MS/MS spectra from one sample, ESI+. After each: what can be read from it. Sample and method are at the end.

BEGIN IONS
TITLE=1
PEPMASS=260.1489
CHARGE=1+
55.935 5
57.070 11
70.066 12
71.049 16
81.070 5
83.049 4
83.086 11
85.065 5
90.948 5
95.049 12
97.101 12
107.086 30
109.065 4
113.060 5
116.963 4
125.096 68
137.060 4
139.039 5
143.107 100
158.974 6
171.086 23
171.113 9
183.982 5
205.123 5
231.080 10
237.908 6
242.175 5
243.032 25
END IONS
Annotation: Losses from the precursor: C8H13NO5 to 57.070. Peaks explained: 143.107 C8H15O2+, 125.096 C8H13O+, 107.086 C8H11+, 95.049 C6H7O+, 71.049 C4H7O+, 70.066 C4H8N+. Best ion formula, uncertain: C12H22NO5+. Confidence 0.65. It comes off at 58 s.

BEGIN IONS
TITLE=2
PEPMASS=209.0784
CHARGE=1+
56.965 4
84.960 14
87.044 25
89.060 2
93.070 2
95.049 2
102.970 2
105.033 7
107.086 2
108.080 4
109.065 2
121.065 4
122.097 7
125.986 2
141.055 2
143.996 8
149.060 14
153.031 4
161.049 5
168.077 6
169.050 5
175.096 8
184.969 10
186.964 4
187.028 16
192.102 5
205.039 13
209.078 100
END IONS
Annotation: Ion formula C9H14NaO4+; adduct and structure open. This ion alone may not settle the call. It comes off at 58 s.

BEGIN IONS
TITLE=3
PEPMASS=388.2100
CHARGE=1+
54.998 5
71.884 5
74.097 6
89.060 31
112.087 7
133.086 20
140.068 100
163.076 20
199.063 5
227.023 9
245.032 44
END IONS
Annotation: Best ion formula, uncertain: C22H30NO5+. This scan alone may not settle the call. It comes off at 59 s.

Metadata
Organism: Homo sapiens
Instrument: Q Exactive
Time: day 6
Material: oral cavity swab
Method: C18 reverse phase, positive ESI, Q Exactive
Extract: ethanol-water (9:1)
